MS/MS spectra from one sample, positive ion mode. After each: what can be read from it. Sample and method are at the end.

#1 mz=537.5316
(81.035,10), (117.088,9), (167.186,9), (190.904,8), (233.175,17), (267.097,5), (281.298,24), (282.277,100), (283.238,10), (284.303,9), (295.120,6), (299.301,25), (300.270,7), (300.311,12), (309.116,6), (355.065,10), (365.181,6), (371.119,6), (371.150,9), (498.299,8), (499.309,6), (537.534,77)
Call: Best ion formula, uncertain: C34H69N2O2+. RT = 8.9 min.
Assigned peaks: 281.298: C18H37N2+; 282.277: C18H36NO+; 283.238: C16H31N2O2+; 537.534: precursor
Structure candidates for C34H68N2O2 [M+H]+, most likely first: 38% N-[2-(hexadecanoylamino)ethyl]hexadecanamide, CCCCCCCCCCCCCCCC(=O)NCCNC(=O)CCCCCCCCCCCCCCC; 62% not listed

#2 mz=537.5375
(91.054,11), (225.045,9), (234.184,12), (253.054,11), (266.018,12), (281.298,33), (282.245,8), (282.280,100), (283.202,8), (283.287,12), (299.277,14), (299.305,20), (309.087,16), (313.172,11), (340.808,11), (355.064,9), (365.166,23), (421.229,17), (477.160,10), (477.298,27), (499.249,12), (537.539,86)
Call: Best ion formula, uncertain: C34H69N2O2+. The call may need more than this one scan. RT = 8.9 min

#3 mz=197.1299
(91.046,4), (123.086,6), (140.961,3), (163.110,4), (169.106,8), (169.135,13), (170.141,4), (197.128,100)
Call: Best ion formula, uncertain: C10H17N2O2+. This scan alone may not settle the call. RT = 8.9 min

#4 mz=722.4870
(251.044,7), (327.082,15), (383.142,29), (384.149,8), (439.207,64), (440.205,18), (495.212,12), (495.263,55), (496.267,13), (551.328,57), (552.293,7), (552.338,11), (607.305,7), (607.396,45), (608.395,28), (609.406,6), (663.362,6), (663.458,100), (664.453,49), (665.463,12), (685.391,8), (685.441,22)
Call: Best ion formula, uncertain: C44H69NO5P+. RT = 9.0 min.
Assigned peaks: 251.044: C12H12O4P+; 439.207: C26H32O4P+; 495.263: C30H40O4P+; 551.328: C34H48O4P+; 607.396: C38H56O4P+; 609.406: C38H58O4P+; 663.458: C42H64O4P+ loss of C2H5NO; 664.453: C41H63NO4P+ loss of C3H6O; 665.463: C42H66O4P+ loss of C2H3NO

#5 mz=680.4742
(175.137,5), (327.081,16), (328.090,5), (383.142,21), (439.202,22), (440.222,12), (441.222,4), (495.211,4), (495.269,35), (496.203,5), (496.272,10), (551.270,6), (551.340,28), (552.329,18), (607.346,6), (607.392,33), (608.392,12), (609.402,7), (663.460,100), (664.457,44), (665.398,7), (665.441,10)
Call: Likely Tris(2,4-di-tert-butylphenyl)phosphate, CC(C)(C)c1ccc(OP(=O)(Oc2ccc(C(C)(C)C)cc2C(C)(C)C)Oc2ccc(C(C)(C)C)cc2C(C)(C)C)c(C(C)(C)C)c1 (C42H63O4P, [M+NH4]+). This scan alone may not settle the call. RT = 9.0 min.
Assigned peaks: 383.142: C22H24O4P+; 439.202: C26H32O4P+; 495.269: C30H40O4P+; 552.329: C33H47NO4P+; 607.392: C38H56O4P+ loss of C4H11N; 608.392: C37H55NO4P+ loss of C5H12; 609.402: C38H58O4P+ loss of C4H9N; 663.460: C42H64O4P+ loss of NH3
Structure candidates for C42H63O4P [M+NH4]+, most likely first: 70% Tris(2,4-di-tert-butylphenyl)phosphate, CC(C)(C)c1ccc(OP(=O)(Oc2ccc(C(C)(C)C)cc2C(C)(C)C)Oc2ccc(C(C)(C)C)cc2C(C)(C)C)c(C(C)(C)C)c1; 30% not listed

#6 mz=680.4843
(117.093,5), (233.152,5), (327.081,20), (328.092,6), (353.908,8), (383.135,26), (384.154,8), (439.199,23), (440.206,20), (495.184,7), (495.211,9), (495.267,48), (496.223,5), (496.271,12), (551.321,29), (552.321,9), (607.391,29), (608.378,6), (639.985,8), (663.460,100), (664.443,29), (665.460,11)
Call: Best ion formula, uncertain: C42H67NO4P+. This scan alone may not settle the call. RT = 9.1 min.
Assigned peaks: 439.199: C26H32O4P+; 495.267: C30H40O4P+; 551.321: C34H48O4P+; 552.321: C33H47NO4P+; 607.391: C38H56O4P+ loss of C4H11N; 663.460: C42H64O4P+ loss of NH3; 664.443: C41H63NO4P+ loss of CH4

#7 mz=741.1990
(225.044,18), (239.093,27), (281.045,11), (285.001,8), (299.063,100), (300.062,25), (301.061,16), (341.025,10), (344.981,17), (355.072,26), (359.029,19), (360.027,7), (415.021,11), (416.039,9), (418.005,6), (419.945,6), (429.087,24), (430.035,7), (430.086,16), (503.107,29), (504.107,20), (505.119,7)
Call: Likely siloxane background ion. RT = 9.1 min

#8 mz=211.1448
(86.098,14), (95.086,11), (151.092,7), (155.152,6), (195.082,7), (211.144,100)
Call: The ion is C11H19N2O2+. Class: Carboxylic acids and derivatives. This scan alone may not settle the call. RT = 9.5 min.
Assigned peaks: 86.098: C5H12N+; 95.086: C7H11+; 211.144: precursor

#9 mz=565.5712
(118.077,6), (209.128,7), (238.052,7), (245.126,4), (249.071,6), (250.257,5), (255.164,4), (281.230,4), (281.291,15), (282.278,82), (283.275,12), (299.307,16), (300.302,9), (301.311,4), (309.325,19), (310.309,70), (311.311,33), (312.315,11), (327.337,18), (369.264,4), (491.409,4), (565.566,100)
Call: Tentatively N-[2-(hexadecanoylamino)ethyl]octadecanamide, CCCCCCCCCCCCCCCCCC(=O)NCCNC(=O)CCCCCCCCCCCCCCC or a related isomer (C36H72N2O2, [M+H]+). This scan alone may not settle the call. RT = 9.7 min.
Assigned peaks: 281.291: C18H37N2+; 282.278: C18H36NO+; 283.275: C17H35N2O+; 299.307: C18H39N2O+; 309.325: C20H41N2+; 310.309: C20H40NO+; 327.337: C20H43N2O+; 565.566: precursor
Structure candidates for C36H72N2O2 [M+H]+, most likely first: 69% N-[2-(hexadecanoylamino)ethyl]octadecanamide, CCCCCCCCCCCCCCCCCC(=O)NCCNC(=O)CCCCCCCCCCCCCCC; 31% not listed

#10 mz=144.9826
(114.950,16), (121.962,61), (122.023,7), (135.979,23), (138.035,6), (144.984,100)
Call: Best ion formula, uncertain: C5H2N2NaS+. RT = 9.7 min

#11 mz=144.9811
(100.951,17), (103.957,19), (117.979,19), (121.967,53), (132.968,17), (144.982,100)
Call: Best ion formula, uncertain: C5H2N2NaS+. This scan alone may not settle the call. Much of the strong signal is not assigned to this ion. RT = 9.8 min

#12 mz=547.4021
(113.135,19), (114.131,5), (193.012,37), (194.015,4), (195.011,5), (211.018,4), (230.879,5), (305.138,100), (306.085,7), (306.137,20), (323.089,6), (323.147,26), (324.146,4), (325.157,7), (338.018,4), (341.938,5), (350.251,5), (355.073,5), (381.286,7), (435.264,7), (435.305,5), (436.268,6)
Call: Tentatively Tris(2-ethylhexyl)trimellitate, CCCCC(CC)COC(=O)c1ccc(C(=O)OCC(CC)CCCC)c(C(=O)OCC(CC)CCCC)c1 or a related isomer (C33H54O6, [M+H]+). This scan alone may not settle the call. RT = 9.9 min.
Assigned peaks: 193.012: C9H5O5+; 305.138: C17H21O5+; 323.147: C17H23O6+; 435.305: C26H43O5+
Structure candidates for C33H54O6 [M+H]+, most likely first: 19% Tris(2-ethylhexyl)trimellitate, CCCCC(CC)COC(=O)c1ccc(C(=O)OCC(CC)CCCC)c(C(=O)OCC(CC)CCCC)c1; 13% trioctyl benzene-1,2,4-tricarboxylate, CCCCCCCCOC(=O)c1ccc(C(=O)OCCCCCCCC)c(C(=O)OCCCCCCCC)c1; 4% CCCCCC(C)COC(=O)c1ccc(C(=O)OCCC(C)CCCC)c(C(=O)OCCCCC(C)CC)c1; 4% tris(2-methylheptyl) benzene-1,2,4-tricarboxylate, CCCCCC(C)COC(=O)c1ccc(C(=O)OCC(C)CCCCC)c(C(=O)OCC(C)CCCCC)c1; 60% not listed

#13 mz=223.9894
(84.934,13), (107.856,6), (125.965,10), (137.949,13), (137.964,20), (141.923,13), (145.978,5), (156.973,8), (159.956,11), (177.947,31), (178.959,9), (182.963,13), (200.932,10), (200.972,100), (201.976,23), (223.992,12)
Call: Likely inorganic or metal-containing ion. This scan alone may not settle the call. RT = 9.9 min

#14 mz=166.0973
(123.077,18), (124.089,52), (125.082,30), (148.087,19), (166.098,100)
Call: Ion C8H12N3O+, likely [M+H]+ of C8H11N3O; structure open. RT = 9.9 min.
Assigned peaks: 148.087: C8H10N3+ loss of H2O; 166.098: precursor
Structure candidates for C8H11N3O [M+H]+, most likely first: 35% N-(4,6-dimethylpyrimidin-2-yl)acetamide, CC(=O)Nc1nc(C)cc(C)n1; 5% N-(2,4-diaminophenyl)acetamide, CC(=O)Nc1ccc(N)cc1N; 60% not listed

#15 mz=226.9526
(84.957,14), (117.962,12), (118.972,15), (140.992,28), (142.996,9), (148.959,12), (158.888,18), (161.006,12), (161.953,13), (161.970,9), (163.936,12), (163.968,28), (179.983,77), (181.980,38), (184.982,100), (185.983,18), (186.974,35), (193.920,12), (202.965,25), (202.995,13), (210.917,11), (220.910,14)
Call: Likely inorganic or metal-containing ion. This scan alone may not settle the call. RT = 10.0 min

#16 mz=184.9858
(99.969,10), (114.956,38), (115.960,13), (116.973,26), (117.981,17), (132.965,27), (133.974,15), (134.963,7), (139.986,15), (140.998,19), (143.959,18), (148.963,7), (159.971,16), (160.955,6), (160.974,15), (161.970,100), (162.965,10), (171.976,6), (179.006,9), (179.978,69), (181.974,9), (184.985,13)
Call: Likely inorganic or metal-containing ion. RT = 10.0 min

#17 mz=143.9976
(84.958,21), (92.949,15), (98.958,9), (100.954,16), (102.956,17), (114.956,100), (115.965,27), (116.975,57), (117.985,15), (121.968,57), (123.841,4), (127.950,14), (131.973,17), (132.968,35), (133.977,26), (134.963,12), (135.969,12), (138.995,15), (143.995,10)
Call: Likely inorganic or metal-containing ion. This scan alone may not settle the call. RT = 10.0 min

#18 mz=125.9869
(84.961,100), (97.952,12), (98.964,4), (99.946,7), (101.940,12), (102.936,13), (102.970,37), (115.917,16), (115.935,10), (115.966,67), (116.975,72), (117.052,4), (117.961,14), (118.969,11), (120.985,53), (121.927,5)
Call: Likely inorganic or metal-containing ion. RT = 10.0 min

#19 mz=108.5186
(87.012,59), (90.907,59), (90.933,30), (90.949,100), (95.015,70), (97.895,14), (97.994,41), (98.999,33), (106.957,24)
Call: Likely inorganic or metal-containing ion. This scan alone may not settle the call. RT = 10.0 min

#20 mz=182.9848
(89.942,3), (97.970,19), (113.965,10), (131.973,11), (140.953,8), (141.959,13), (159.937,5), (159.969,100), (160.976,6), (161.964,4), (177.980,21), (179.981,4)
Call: Likely inorganic or metal-containing ion. RT = 10.0 min

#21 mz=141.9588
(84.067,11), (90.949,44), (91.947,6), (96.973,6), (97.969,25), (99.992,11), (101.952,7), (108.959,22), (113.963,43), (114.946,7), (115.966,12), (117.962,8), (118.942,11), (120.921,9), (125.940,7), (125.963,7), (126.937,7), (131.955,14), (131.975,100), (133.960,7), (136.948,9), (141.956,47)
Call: Likely inorganic or metal-containing ion. This scan alone may not settle the call. RT = 10.0 min

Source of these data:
Acquired on: maXis
Sample metadata: run type: pooled QC
Study: Staphylococcus healthy skin isolates
MassIVE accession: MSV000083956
